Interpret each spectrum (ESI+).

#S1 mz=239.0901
57.071:8 [C4H9+ loss of C8H6O5]
90.047:9
103.053:15 [C8H7+ loss of C4H8O5]
107.049:15 [C7H7O+ loss of C5H8O4]
131.052:7
151.077:8
153.006:10
161.060:11 [C10H9O2+ loss of C2H6O3]
178.063:10 [C10H10O3+•]
193.087:24
206.059:26
221.081:100 [C12H13O4+ loss of H2O]
222.085:12
239.090:20 [C12H15O5+ (precursor)]
Interpretation: Tentative composition C12H15O5+. (p = 0.90). Observed at 1222 s.

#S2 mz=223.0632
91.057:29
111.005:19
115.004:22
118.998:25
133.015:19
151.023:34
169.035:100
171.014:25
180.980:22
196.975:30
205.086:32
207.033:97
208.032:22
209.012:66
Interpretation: No formula scored well. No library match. Observed at 1233 s.

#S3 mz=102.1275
46.065:8 [C2H8N+ loss of C4H8]
55.942:3
58.065:26 [C3H8N+ loss of C3H8]
58.078:5
59.067:6
61.028:18
72.080:5 [C4H10N+ loss of C2H6]
74.096:32 [C4H12N+ loss of C2H4]
75.101:5
84.046:3
88.024:11
97.028:4
102.128:100 [C6H16N+ (precursor)]
Interpretation: Tentatively Triethylamine, CCN(CC)CC (C6H15N, [M+H]+). Likely class: Organonitrogen compounds. This scan alone may not settle the call. (p = 0.66). Observed at 1197 s.
Chance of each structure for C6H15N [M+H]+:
  Triethylamine, CCN(CC)CC, p=0.66
  not listed, p=0.34

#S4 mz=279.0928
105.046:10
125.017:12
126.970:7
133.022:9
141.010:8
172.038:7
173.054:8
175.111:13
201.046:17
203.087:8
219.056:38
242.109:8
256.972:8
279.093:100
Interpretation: Tentative composition C18H16OP+. Observed at 1207 s.

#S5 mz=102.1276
46.065:14 [C2H8N+ loss of C4H8]
57.070:4 [C4H9+ loss of C2H7N]
58.066:21 [C3H8N+ loss of C3H8]
61.029:7
72.080:5 [C4H10N+ loss of C2H6]
74.097:12 [C4H12N+ loss of C2H4]
74.109:5
88.022:7
99.005:8
102.128:100 [C6H16N+ (precursor)]
Interpretation: Tentatively Triethylamine, CCN(CC)CC (C6H15N, [M+H]+). Likely class: Organonitrogen compounds. (p = 0.69). Observed at 1221 s.
Chance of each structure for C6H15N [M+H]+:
  Triethylamine, CCN(CC)CC, p=0.69
  not listed, p=0.31

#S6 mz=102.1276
46.069:5
58.065:50 [C3H8N+ loss of C3H8]
61.028:11
74.096:26 [C4H12N+ loss of C2H4]
88.024:8
90.951:4
91.999:7
100.077:6
102.127:100 [C6H16N+ (precursor)]
Interpretation: Tentatively Triethylamine, CCN(CC)CC (C6H15N, [M+H]+). Likely class: Organonitrogen compounds. This scan alone may not settle the call. (p = 0.66). Observed at 1199 s.
Chance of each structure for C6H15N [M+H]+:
  Triethylamine, CCN(CC)CC, p=0.66
  not listed, p=0.34

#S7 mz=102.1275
46.065:3 [C2H8N+ loss of C4H8]
46.073:4
58.066:17 [C3H8N+ loss of C3H8]
72.081:3 [C4H10N+ loss of C2H6]
74.097:18 [C4H12N+ loss of C2H4]
86.022:5
88.024:11
95.030:5
97.027:10
102.128:100 [C6H16N+ (precursor)]
Interpretation: Tentatively Triethylamine, CCN(CC)CC (C6H15N, [M+H]+). (p = 0.68). Observed at 1232 s.
Chance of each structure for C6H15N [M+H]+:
  Triethylamine, CCN(CC)CC, p=0.68
  not listed, p=0.32

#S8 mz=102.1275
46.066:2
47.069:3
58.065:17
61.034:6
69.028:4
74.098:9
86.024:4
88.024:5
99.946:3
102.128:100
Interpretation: C6H16N+; most likely C6H15N as [M+H]+. No structure assigned. Observed at 1209 s.

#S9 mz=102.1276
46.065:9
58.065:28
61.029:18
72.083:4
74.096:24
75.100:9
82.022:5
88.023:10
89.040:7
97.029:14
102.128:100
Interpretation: Likely Triethylamine, CCN(CC)CC (C6H15N, [M+H]+). Observed at 1198 s.

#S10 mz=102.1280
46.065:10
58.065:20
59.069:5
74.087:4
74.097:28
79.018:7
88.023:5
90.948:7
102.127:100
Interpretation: Mass differences fit C2H4 to 74.097, C4H8 to 46.065. By mass alone: 74.097 C4H12N+, 58.065 C3H8N+, 46.065 C2H8N+. No formula scored well. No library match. Observed at 1224 s.

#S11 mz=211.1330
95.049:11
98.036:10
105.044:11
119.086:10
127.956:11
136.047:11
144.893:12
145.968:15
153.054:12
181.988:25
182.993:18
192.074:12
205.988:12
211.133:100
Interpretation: By mass alone: 153.054 C8H9O3+, 119.086 C9H11+, 95.049 C6H7O+. No formula scored well. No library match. Observed at 1203 s.

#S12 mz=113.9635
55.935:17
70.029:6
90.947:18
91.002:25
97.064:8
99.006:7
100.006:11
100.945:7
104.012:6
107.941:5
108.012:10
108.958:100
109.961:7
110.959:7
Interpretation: Reads as inorganic or metal-containing ion. (p = 0.80). Observed at 1208 s.

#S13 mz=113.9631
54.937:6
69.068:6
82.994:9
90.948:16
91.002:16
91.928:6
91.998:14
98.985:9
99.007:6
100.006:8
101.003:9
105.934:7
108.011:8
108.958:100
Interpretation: Reads as inorganic or metal-containing ion. (p = 0.80). Observed at 1216 s.

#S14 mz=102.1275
46.065:5 [C2H8N+ loss of C4H8]
58.065:31 [C3H8N+ loss of C3H8]
59.061:7
61.028:6
73.084:4
74.097:11 [C4H12N+ loss of C2H4]
97.028:8
100.072:5
102.128:100 [C6H16N+ (precursor)]
Interpretation: Tentatively Triethylamine, CCN(CC)CC (C6H15N, [M+H]+). Likely class: Organonitrogen compounds. This scan alone may not settle the call. (p = 0.66). Observed at 1239 s.
Chance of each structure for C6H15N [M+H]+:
  Triethylamine, CCN(CC)CC, p=0.66
  not listed, p=0.34

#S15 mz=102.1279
46.065:6 [C2H8N+ loss of C4H8]
50.015:4
58.065:44 [C3H8N+ loss of C3H8]
61.028:14
74.097:5 [C4H12N+ loss of C2H4]
86.028:6
88.022:5
90.951:4
91.001:7
95.048:5
100.076:3
102.128:100 [C6H16N+ (precursor)]
Interpretation: Tentatively Triethylamine, CCN(CC)CC (C6H15N, [M+H]+). Likely class: Organonitrogen compounds. This scan alone may not settle the call. (p = 0.64). Observed at 1213 s.
Chance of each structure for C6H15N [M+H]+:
  Triethylamine, CCN(CC)CC, p=0.64
  not listed, p=0.36

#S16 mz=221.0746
79.054:3 [C6H7+ loss of C5H6N2OS]
87.044:4
92.050:5 [C6H6N+ loss of C5H7NOS]
105.045:5 [C6H5N2+ loss of C5H8OS]
108.003:3 [C6H4S+•]
109.010:22 [C6H5S+ loss of C5H8N2O]
117.059:5
136.024:6
150.038:6 [C8H8NS+ loss of C3H5NO]
151.032:4 [C7H7N2S+ loss of C4H6O]
162.068:4
177.048:16 [C9H9N2S+ loss of C2H4O]
189.046:3
221.074:100 [C11H13N2OS+ (precursor)]
Interpretation: Tentatively 2-(4-Morpholinyl)benzothiazole, c1ccc2sc(N3CCOCC3)nc2c1 (C11H12N2OS, [M+H]+). This scan alone may not settle the call. (p = 0.59). Observed at 1226 s.
Chance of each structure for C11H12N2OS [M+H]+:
  2-(4-Morpholinyl)benzothiazole, c1ccc2sc(N3CCOCC3)nc2c1, p=0.59
  not listed, p=0.41

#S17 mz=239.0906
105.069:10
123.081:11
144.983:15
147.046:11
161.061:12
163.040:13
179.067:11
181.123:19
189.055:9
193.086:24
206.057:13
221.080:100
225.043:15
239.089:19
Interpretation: Composition C12H15O5+; not identified further. Observed at 1241 s.

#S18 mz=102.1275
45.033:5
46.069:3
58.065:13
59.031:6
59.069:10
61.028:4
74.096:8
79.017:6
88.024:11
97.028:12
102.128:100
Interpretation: Tentative composition C6H16N+. The call may need more than this one scan. Observed at 1228 s.

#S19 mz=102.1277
57.054:5
58.065:16 [C3H8N+ loss of C3H8]
72.082:5
74.097:17 [C4H12N+ loss of C2H4]
76.026:5
79.041:3
95.032:5
97.009:5
97.028:3
102.127:100 [C6H16N+ (precursor)]
Interpretation: Tentatively Triethylamine, CCN(CC)CC (C6H15N, [M+H]+). Likely class: Organonitrogen compounds. This scan alone may not settle the call. (p = 0.66). Observed at 1204 s.
Chance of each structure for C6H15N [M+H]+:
  Triethylamine, CCN(CC)CC, p=0.66
  not listed, p=0.34

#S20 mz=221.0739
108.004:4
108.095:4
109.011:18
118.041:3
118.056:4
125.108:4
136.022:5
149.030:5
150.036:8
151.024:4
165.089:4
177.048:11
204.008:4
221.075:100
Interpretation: Tentatively 2-(4-Morpholinyl)benzothiazole, c1ccc2sc(N3CCOCC3)nc2c1 (C11H12N2OS, [M+H]+). Observed at 1225 s.

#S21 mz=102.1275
58.065:38 [C3H8N+ loss of C3H8]
61.028:13
72.081:8 [C4H10N+ loss of C2H6]
74.096:9 [C4H12N+ loss of C2H4]
75.101:6
85.029:4
97.029:12
98.008:5
102.128:100 [C6H16N+ (precursor)]
Interpretation: Tentatively Triethylamine, CCN(CC)CC (C6H15N, [M+H]+). Likely class: Organonitrogen compounds. (p = 0.69). Observed at 1229 s.
Chance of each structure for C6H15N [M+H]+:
  Triethylamine, CCN(CC)CC, p=0.69
  not listed, p=0.31

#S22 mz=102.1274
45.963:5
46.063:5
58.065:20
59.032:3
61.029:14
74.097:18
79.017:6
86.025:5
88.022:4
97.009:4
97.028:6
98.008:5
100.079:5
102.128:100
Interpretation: Tentative composition C6H16N+. This scan alone may not settle the call. Observed at 1195 s.

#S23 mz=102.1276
46.064:11 [C2H8N+ loss of C4H8]
53.014:6
58.064:18 [C3H8N+ loss of C3H8]
61.029:10
61.919:3
72.081:8 [C4H10N+ loss of C2H6]
74.097:7 [C4H12N+ loss of C2H4]
75.102:5
89.040:6
97.029:5
102.128:100 [C6H16N+ (precursor)]
Interpretation: Tentatively Triethylamine, CCN(CC)CC (C6H15N, [M+H]+). Likely class: Organonitrogen compounds. This scan alone may not settle the call. (p = 0.60). Observed at 1226 s.
Chance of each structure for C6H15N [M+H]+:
  Triethylamine, CCN(CC)CC, p=0.60
  not listed, p=0.40

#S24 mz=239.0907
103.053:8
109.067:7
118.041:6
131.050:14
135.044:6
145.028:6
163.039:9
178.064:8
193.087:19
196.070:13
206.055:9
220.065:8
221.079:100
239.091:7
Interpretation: C12H15O5+; most likely C12H14O5 as [M+H]+. No structure assigned. Observed at 1206 s.

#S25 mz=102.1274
46.065:10 [C2H8N+ loss of C4H8]
58.065:47 [C3H8N+ loss of C3H8]
61.028:7
72.080:11 [C4H10N+ loss of C2H6]
74.096:14 [C4H12N+ loss of C2H4]
88.022:9
95.030:8
97.029:6
99.062:7
100.075:5
102.128:100 [C6H16N+ (precursor)]
Interpretation: Likely Triethylamine, CCN(CC)CC (C6H15N, [M+H]+). Likely class: Organonitrogen compounds. (p = 0.71). Observed at 1205 s.
Chance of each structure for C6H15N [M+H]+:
  Triethylamine, CCN(CC)CC, p=0.71
  not listed, p=0.29

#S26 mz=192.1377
55.053:5 [C4H7+ loss of C8H11NO]
91.055:37 [C7H7+ loss of C5H11NO]
100.077:9
119.014:6
119.049:100 [C8H7O+ loss of C4H11N]
120.053:8
147.032:7
147.081:9
153.041:5
165.090:6
168.935:6
173.072:5
175.075:7
192.138:26 [C12H18NO+ (precursor)]
Interpretation: Composition C12H18NO+; not identified further. Likely class: Benzene and substituted derivatives. This scan alone may not settle the call. (p = 0.98). Observed at 1233 s.

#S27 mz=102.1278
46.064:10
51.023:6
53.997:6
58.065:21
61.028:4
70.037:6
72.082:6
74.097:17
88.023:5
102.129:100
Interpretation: Composition C6H16N+; not identified further. This scan alone may not settle the call. Observed at 1238 s.

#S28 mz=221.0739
87.045:4
93.069:3 [C7H9+ loss of C4H4N2OS]
107.085:3 [C8H11+ loss of C3H2N2OS]
109.011:24 [C6H5S+ loss of C5H8N2O]
117.058:4 [C8H7N+•]
136.023:4 [C7H6NS+ loss of C4H7NO]
150.024:7 [C7H6N2S+•]
150.037:12 [C8H8NS+ loss of C3H5NO]
175.034:4
177.048:14 [C9H9N2S+ loss of C2H4O]
178.051:4
205.087:8
207.032:4
221.074:100 [C11H13N2OS+ (precursor)]
Interpretation: Tentatively 2-(4-Morpholinyl)benzothiazole, c1ccc2sc(N3CCOCC3)nc2c1 (C11H12N2OS, [M+H]+). Likely class: Benzothiazoles. (p = 0.54). Observed at 1232 s.
Chance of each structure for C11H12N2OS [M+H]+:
  2-(4-Morpholinyl)benzothiazole, c1ccc2sc(N3CCOCC3)nc2c1, p=0.54
  4-(1,2-benzothiazol-3-yl)morpholine, c1ccc2c(N3CCOCC3)nsc2c1, p=0.05
  not listed, p=0.41

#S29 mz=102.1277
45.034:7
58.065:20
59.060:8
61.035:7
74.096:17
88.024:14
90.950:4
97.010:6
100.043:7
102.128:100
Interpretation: Tentative composition C6H16N+. Observed at 1225 s.

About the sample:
Organism: Stereospermum acuminatissimum
Study design: Dereplication of iridoid-type compounds in an extract of Stereospermum acuminatissimum using GNPS molecular networking.
Title: extraction of irridoids from stereospermum genus.
Tags: iridoids
